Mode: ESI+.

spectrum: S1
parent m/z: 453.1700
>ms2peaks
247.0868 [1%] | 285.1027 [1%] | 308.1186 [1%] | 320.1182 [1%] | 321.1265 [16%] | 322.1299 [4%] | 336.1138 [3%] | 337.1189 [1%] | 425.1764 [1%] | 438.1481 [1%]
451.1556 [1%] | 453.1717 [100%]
Tentative composition C30H21N4O+. This ion alone may not settle the call. Retention 865 s.
Peak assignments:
- 247.0868: C16H11N2O+
- 285.1027: C19H13N2O+
- 308.1186: C21H14N3+
- 320.1182: C22H14N3+
- 321.1265: C22H15N3+•
- 336.1138: C22H14N3O+
- 425.1764: C29H21N4+
- 453.1717: C30H21N4O+ precursor

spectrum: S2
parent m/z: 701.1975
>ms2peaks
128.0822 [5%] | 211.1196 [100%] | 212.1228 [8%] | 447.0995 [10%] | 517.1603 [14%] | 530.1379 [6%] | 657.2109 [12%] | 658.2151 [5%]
Candidate ion formulas, none certain: C40H28F3N4O5+, score 0.34; C43H27F2N4O4+, score 0.31. Neutral losses: CO2 to 657.2109. Low-mass fragments fit 128.0822 C5H10N3O+. Retention 834 s.

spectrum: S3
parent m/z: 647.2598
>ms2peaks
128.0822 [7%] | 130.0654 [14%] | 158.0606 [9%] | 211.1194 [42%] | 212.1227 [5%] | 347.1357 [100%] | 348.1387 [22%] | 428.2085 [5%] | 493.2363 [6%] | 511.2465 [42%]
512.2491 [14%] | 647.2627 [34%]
Candidate ion formulas, none certain: C22H40N8NaO13+, score 0.18. Low-mass fragments fit 130.0654 C9H8N+, 128.0822 C5H10N3O+. Retention 858 s.

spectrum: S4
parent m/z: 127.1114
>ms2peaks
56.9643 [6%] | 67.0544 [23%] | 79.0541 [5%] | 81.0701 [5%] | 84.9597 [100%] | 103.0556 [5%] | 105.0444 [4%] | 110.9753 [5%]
C8H15O+; most likely C8H14O as [M+H]+. No structure assigned. Much of the strong signal is not assigned to this ion. Retention 841 s.

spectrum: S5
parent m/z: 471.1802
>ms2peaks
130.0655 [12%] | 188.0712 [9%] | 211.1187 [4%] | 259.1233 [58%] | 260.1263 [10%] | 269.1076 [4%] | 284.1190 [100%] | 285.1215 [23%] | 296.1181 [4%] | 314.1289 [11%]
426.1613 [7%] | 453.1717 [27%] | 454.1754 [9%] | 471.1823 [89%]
C30H23N4O2+; most likely C30H22N4O2 as [M+H]+. No structure assigned. Retention 861 s.
Peak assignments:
- 130.0655: C9H8N+
- 188.0712: C11H10NO2+
- 259.1233: C18H15N2+
- 269.1076: C19H13N2+
- 284.1190: C19H14N3+
- 296.1181: C20H14N3+
- 314.1289: C20H16N3O+
- 426.1613: C29H20N3O+
- 453.1717: C30H21N4O+
- 471.1823: C30H23N4O2+ precursor

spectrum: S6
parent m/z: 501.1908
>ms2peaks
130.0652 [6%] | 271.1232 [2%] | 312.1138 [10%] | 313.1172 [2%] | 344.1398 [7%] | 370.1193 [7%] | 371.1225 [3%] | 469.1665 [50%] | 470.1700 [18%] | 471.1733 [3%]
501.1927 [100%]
Neutral losses: CH4O to 469.1665. Low-mass fragments fit 130.0652 C9H8N+. Retention 870 s.

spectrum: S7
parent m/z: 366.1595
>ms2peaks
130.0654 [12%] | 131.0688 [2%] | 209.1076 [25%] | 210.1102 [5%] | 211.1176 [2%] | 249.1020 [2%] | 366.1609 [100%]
Tentative composition C24H20N3O+. Retention 830 s.
Peak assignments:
- 130.0654: C9H8N+
- 209.1076: C14H13N2+
- 249.1020: C16H13N2O+
- 366.1609: C24H20N3O+ precursor

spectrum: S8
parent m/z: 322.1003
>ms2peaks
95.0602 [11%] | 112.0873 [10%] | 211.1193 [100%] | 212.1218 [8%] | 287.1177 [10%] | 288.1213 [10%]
Low-mass fragments fit 112.0873 C5H10N3+, 95.0602 C5H7N2+. Retention 844 s.

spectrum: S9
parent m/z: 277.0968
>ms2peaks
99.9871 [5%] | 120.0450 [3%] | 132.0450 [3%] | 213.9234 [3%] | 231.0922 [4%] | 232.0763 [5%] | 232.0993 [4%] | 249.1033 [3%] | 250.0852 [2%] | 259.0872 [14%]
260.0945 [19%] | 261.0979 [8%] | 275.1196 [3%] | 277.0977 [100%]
C17H13N2O2+; most likely C17H12N2O2 as [M+H]+. No structure assigned. Retention 854 s.
Peak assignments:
- 120.0450: C7H6NO+
- 132.0450: C8H6NO+
- 231.0922: C16H11N2+
- 232.0763: C16H10NO+
- 232.0993: C16H12N2+•
- 249.1033: C16H13N2O+
- 259.0872: C17H11N2O+
- 260.0945: C17H12N2O+•
- 277.0977: C17H13N2O2+ precursor

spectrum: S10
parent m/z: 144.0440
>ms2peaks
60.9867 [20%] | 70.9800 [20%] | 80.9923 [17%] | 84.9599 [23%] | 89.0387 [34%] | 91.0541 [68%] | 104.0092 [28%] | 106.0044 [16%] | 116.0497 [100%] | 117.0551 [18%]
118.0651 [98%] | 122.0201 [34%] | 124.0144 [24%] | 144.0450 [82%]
Composition C9H6NO+; not identified further. Much of the strong signal is not assigned to this ion. Retention 855 s.

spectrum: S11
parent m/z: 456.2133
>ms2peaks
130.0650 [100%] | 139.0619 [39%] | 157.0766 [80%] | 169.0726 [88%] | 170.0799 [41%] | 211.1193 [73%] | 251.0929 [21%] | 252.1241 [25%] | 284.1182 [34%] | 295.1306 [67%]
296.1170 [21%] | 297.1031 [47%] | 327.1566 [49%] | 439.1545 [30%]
Tentative composition C25H26N7O2+. Retention 846 s.
Peak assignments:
- 130.0650: C9H8N+
- 139.0619: C5H7N4O+
- 157.0766: C10H9N2+
- 169.0726: C6H9N4O2+
- 170.0799: C6H10N4O2+•
- 211.1193: C9H15N4O2+
- 251.0929: C14H11N4O+
- 252.1241: C14H14N5+
- 284.1182: C19H14N3+
- 295.1306: C15H15N6O+
- 297.1031: C20H13N2O+
- 327.1566: C16H19N6O2+

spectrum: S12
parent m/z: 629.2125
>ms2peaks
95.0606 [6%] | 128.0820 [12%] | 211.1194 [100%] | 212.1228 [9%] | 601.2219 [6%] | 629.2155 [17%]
Low-mass fragments fit 128.0820 C5H10N3O+, 95.0606 C5H7N2+. Retention 884 s.

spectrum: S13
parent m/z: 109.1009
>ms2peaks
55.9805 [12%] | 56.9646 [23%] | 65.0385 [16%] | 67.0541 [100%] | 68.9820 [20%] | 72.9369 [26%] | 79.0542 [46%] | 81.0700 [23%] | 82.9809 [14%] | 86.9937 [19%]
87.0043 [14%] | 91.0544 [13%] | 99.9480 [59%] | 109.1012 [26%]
Composition C8H13+; not identified further. Retention 841 s.

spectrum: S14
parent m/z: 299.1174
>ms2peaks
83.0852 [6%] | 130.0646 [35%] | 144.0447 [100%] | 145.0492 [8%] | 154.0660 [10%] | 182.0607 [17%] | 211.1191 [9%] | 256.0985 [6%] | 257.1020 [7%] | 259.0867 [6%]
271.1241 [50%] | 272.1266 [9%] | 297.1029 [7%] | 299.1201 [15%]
Tentative composition C20H15N2O+. Retention 883 s.
Peak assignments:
- 130.0646: C9H8N+
- 144.0447: C9H6NO+
- 154.0660: C11H8N+
- 182.0607: C12H8NO+
- 259.0867: C17H11N2O+
- 271.1241: C19H15N2+
- 299.1201: C20H15N2O+ precursor

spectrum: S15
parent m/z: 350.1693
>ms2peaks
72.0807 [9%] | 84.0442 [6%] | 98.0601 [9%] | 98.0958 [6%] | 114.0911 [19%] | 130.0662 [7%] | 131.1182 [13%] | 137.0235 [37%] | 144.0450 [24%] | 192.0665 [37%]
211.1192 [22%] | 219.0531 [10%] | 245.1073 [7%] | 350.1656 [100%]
Low-mass fragments fit 131.1182 C6H15N2O+, 98.0601 C5H8NO+, 84.0442 C4H6NO+, 72.0807 C4H10N+. Commonly read as 84.0442 (glutamate or glutamine fragment), though other structures fit. Retention 865 s.

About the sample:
Organism: Pseudomonas putida
Instrument: maXis
Preparation in this study: Cultures grown in DMBgly, KsB, MM9 or R4 media; extracts analysed by LC-MS/MS on a maXis qTOF.
Study design: Paired omics dataset of Pseudomonas, Streptomyces and Nocardia strains grown in different media, with medium controls and blanks. Metabolites were profiled by LC-MS for molecular networking.
Strain: BW11M1
Medium: DMBgly
Dataset: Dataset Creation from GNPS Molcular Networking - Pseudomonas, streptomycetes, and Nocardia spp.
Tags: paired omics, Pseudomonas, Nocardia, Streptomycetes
